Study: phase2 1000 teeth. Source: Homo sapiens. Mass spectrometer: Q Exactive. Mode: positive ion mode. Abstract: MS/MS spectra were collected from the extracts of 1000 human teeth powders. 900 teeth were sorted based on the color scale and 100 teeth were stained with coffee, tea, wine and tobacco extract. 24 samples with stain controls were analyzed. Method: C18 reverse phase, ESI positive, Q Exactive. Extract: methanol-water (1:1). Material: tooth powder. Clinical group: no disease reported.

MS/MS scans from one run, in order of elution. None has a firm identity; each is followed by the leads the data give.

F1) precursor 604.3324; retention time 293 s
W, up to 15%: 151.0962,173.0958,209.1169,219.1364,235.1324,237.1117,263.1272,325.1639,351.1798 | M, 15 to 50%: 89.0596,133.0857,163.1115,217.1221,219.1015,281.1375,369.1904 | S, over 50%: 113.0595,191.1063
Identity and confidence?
Ion formula probably C29H50NO12+.
Fragment ions: 369.1904: C19H29O7+; 351.1798: C19H27O6+; 325.1639: C17H25O6+; 281.1375: C15H21O5+; 263.1272: C15H19O4+; 237.1117: C13H17O4+; 235.1324: C14H19O3+; 219.1015: C13H15O3+; 217.1221: C14H17O2+; 209.1169: C12H17O3+; 191.1063: C12H15O2+; 173.0958: C12H13O+; 163.1115: C11H15O+; 151.0962: C6H15O4+; 133.0857: C6H13O3+; 113.0595: C6H9O2+; 89.0596: C4H9O2+

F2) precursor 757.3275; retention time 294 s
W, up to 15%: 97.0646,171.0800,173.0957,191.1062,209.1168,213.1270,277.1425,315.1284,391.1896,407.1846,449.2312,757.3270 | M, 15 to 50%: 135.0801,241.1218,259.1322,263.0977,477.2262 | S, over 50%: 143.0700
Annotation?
Tentative formulas, best first: C37H49N4O13+ 0.10. By mass alone: 143.0700 C7H11O3+, 135.0801 C9H11O+.

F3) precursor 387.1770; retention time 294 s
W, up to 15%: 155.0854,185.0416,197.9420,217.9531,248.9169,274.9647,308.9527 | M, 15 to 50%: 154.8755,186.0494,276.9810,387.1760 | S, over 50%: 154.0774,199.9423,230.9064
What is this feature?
Ion formula probably C20H28NaO6+. Another ion of the same compound would help confirm this.

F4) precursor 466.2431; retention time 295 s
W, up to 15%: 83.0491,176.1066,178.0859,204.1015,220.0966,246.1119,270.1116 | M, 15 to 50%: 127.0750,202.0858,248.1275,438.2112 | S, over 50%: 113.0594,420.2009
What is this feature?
Ion formula probably C24H36NO8+.
Fragment ions: 438.2112: C22H32NO8+ (loss of C2H4); 420.2009: C22H30NO7+ (loss of C2H6O); 248.1275: C14H18NO3+; 246.1119: C14H16NO3+; 202.0858: C12H12NO2+; 178.0859: C10H12NO2+; 176.1066: C11H14NO+; 127.0750: C7H11O2+; 113.0594: C6H9O2+; 83.0491: C5H7O+

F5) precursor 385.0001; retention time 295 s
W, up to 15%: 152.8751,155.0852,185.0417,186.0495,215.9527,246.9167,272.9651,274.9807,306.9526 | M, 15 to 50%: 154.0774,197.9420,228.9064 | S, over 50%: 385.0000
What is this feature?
Likely inorganic or metal-containing ion.

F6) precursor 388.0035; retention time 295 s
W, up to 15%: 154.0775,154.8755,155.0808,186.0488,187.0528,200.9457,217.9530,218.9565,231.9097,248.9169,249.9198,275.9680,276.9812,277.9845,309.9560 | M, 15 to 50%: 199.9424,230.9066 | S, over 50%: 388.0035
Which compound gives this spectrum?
Likely inorganic or metal-containing ion.

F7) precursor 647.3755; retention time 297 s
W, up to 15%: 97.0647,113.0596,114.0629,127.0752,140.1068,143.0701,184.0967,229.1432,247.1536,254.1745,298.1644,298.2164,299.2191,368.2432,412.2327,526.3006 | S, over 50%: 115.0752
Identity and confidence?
By mass alone: 143.0701 C7H11O3+, 140.1068 C8H14NO+, 127.0752 C7H11O2+, 115.0752 C6H11O2+, 113.0596 C6H9O2+, 97.0647 C6H9O+.

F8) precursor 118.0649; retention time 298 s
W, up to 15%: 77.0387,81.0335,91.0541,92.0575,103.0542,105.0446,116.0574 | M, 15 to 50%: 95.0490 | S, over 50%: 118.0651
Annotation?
Ion formula probably C8H8N+.

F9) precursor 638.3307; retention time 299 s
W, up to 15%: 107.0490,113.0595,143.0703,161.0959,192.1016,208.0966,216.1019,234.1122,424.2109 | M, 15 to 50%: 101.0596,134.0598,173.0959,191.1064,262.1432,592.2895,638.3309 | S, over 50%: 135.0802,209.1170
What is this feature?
Tentative formulas, best first: C36H48NO9+ 0.47. Mass differences fit C2H6O to 592.2895. By mass alone: 143.0703 C7H11O3+, 135.0802 C9H11O+, 113.0595 C6H9O2+, 107.0490 C7H7O+, 101.0596 C5H9O2+.

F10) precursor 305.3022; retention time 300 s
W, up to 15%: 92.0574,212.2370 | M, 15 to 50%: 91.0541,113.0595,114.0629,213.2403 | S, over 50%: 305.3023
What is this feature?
Composition C21H38N+; not identified further. What was isolated is the M+1 isotope of that ion.

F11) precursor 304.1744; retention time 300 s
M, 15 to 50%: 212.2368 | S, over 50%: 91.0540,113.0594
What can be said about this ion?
[M+NH4]+ of C14H22O6; best candidate, uncertain: C=C(C)C(=O)OCCOCCOCCOC(=O)C(=C)C. A better scan would help confirm this.
Possible structures for C14H22O6 [M+NH4]+ (probability): C=C(C)C(=O)OCCOCCOCCOC(=O)C(=C)C, p=0.67; other, p=0.33
Fragment ions: 113.0594: C6H9O2+; 91.0540: C7H7+

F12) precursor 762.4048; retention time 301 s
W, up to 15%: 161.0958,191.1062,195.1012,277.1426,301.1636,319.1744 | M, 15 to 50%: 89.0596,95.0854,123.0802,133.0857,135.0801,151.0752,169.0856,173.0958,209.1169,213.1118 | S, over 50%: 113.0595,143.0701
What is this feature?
By mass alone: 143.0701 C7H11O3+, 135.0801 C9H11O+, 133.0857 C6H13O3+, 123.0802 C8H11O+, 113.0595 C6H9O2+, 95.0854 C7H11+, 89.0596 C4H9O2+. Commonly read as 133.0857 (polyethylene glycol unit), 89.0596 (polyethylene glycol unit), though other structures fit.

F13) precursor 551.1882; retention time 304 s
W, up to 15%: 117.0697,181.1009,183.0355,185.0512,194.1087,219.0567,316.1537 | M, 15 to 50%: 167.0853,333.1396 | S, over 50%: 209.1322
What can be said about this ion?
Not annotated.

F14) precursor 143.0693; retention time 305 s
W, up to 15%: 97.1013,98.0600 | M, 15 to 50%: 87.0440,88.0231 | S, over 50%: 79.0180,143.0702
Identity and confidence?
Ion C7H11O3+, likely [M+H]+ of C7H10O3; structure open.
Possible structures for C7H10O3 [M+H]+ (probability): Glycidyl methacrylate, C=C(C)C(=O)OCC1CO1, p=0.25; C#CCOC(=O)CC(C)O (in silico), p=0.13; other, p=0.62
Fragment ions: 143.0702: C7H11O3+ precursor; 87.0440: C4H7O2+ (loss of C3H4O); 79.0180: C5H3O+ (loss of C2H8O2)

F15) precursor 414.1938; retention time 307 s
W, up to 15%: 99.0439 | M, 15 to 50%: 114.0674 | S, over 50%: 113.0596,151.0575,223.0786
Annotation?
Tentative formulas, best first: C20H32NO6S+ 0.85. If C20H32NO6S+: main product ions: 223.0786 C12H15O2S+, 151.0575 C9H11S+, 113.0596 C6H9O2+.

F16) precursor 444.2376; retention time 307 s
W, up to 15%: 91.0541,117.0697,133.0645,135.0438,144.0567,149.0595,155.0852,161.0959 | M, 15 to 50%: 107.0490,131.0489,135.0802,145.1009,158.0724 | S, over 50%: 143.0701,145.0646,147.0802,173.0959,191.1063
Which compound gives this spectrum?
Tentatively C=C(C)C(=O)OCC(O)COc1ccc(C(C)(C)c2ccc(OCC3CO3)cc2)cc1 or a related isomer (C25H30O6, [M+NH4]+). Likely class: Benzene and substituted derivatives.
Possible structures for C25H30O6 [M+NH4]+ (probability): C=C(C)C(=O)OCC(O)COc1ccc(C(C)(C)c2ccc(OCC3CO3)cc2)cc1, p=0.18; other, p=0.82
Fragment ions: 191.1063: C12H15O2+; 173.0959: C12H13O+; 161.0959: C11H13O+; 158.0724: C11H10O+•; 155.0852: C12H11+; 149.0595: C9H9O2+; 147.0802: C10H11O+; 145.1009: C11H13+; 145.0646: C10H9O+; 143.0701: C7H11O3+; 135.0802: C9H11O+; 135.0438: C8H7O2+; 133.0645: C9H9O+; 131.0489: C9H7O+; 117.0697: C9H9+; 107.0490: C7H7O+; 91.0541: C7H7+

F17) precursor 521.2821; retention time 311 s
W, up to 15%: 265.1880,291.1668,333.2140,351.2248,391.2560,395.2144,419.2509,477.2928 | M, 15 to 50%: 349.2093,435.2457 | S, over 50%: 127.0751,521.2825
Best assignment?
Tentatively C=C(C)C(=O)OCC(C)OC(=O)NCC(C)(C)CC(C)CCNC(=O)OCC(C)OC(=O)C(=C)C or a related isomer (C25H42N2O8, [M+Na]+).
Fragment ions: 521.2825: C25H42N2NaO8+ precursor; 477.2928: C24H42N2NaO6+ (loss of CO2); 435.2457: C21H36N2NaO6+ (loss of C4H6O2); 419.2509: C21H36N2NaO5+; 391.2560: C20H36N2NaO4+; 349.2093: C17H30N2NaO4+; 333.2140: C17H30N2NaO3+; 265.1880: C13H26N2NaO2+; 127.0751: C7H11O2+

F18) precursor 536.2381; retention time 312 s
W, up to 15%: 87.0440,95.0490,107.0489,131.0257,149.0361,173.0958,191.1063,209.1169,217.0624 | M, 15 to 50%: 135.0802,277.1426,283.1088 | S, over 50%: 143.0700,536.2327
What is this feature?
Tentative formulas, best first: C25H40NNaO8P+ 0.15. By mass alone: 143.0700 C7H11O3+, 135.0802 C9H11O+.

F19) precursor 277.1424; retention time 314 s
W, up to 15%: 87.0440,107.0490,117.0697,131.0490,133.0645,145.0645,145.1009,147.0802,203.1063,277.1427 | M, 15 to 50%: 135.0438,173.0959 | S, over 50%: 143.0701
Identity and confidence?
Ion formula probably C16H21O4+.
Possible structures for C16H20O4 [M+H]+ (probability): C=C(C)C(=O)OCC(O)COc1ccc2c(c1)C2CC, p=0.08; C=CCc1ccccc1OCC(O)COC(=O)C(=C)C (in silico), p=0.04; other, p=0.88
Fragment ions: 277.1427: C16H21O4+ precursor; 203.1063: C13H15O2+ (loss of C3H6O2); 173.0959: C12H13O+; 145.0645: C10H9O+; 143.0701: C7H11O3+; 135.0438: C8H7O2+; 131.0490: C9H7O+; 107.0490: C7H7O+; 87.0440: C4H7O2+

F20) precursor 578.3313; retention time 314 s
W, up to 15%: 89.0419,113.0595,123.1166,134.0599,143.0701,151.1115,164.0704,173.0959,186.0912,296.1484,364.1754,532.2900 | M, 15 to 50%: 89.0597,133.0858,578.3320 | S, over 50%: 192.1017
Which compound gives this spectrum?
Ion formula probably C31H48NO9+. A better scan would help confirm this.
Fragment ions: 578.3320: C31H48NO9+ precursor; 532.2900: C29H42NO8+ (loss of C2H6O); 192.1017: C11H14NO2+; 186.0912: C12H12NO+; 164.0704: C9H10NO2+; 143.0701: C7H11O3+; 123.1166: C9H15+

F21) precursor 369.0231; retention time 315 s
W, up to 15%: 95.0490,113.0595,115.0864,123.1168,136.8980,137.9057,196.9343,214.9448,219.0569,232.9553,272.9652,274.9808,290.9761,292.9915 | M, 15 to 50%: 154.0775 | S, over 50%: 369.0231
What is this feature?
Likely inorganic or metal-containing ion.

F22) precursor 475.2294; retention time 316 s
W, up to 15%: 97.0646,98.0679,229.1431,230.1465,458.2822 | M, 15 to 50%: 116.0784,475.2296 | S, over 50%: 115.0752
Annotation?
Ion formula probably C24H36NaO8+. Another ion of the same compound would help confirm this.
Fragment ions: 475.2296: C24H36NaO8+ precursor; 229.1431: C12H21O4+; 115.0752: C6H11O2+; 97.0646: C6H9O+

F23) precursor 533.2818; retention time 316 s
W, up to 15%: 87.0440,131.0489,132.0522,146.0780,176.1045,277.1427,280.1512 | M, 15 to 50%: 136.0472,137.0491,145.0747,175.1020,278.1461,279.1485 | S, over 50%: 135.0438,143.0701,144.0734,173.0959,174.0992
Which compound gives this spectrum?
By mass alone: 143.0701 C7H11O3+, 87.0440 C4H7O2+.

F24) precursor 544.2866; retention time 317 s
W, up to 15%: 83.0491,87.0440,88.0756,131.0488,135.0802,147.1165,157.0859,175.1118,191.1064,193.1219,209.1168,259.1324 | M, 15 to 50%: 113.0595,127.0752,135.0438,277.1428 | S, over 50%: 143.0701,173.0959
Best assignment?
Tentative formulas, best first: C23H47NO11P+ 0.50; C25H42N3O10+ 0.13. By mass alone: 157.0859 C8H13O3+, 143.0701 C7H11O3+, 135.0802 C9H11O+, 127.0752 C7H11O2+, 113.0595 C6H9O2+, 88.0756 C4H10NO+, 87.0440 C4H7O2+.

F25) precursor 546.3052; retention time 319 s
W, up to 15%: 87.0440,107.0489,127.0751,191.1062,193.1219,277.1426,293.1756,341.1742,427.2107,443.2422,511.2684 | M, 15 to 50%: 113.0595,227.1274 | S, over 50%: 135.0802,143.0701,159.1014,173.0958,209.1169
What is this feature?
Tentatively C=C(C)C(=O)OCC(O)COc1ccc(C(C)(C)c2ccc(OCC(O)COC(=O)C(C)(C)C)cc2)cc1 or a related isomer (C30H40O8, [M+NH4]+). Likely class: Benzene and substituted derivatives.
Possible structures for C30H40O8 [M+NH4]+ (probability): C=C(C)C(=O)OCC(O)COc1ccc(C(C)(C)c2ccc(OCC(O)COC(=O)C(C)(C)C)cc2)cc1, p=0.41; C=C(C)C(=O)OCC(O)COc1ccc(C(C)(C)c2ccc(OCC(O)COC(=O)C(C)CC)cc2)cc1 (in silico), p=0.03; other, p=0.56
Fragment ions: 511.2684: C30H39O7+ (loss of H2O + NH3); 443.2422: C26H35O6+; 427.2107: C25H31O6+; 341.1742: C21H25O4+; 277.1426: C16H21O4+; 227.1274: C12H19O4+; 209.1169: C12H17O3+; 191.1062: C12H15O2+; 173.0958: C12H13O+; 159.1014: C8H15O3+; 143.0701: C7H11O3+; 135.0802: C9H11O+; 127.0751: C7H11O2+; 113.0595: C6H9O2+; 107.0489: C7H7O+
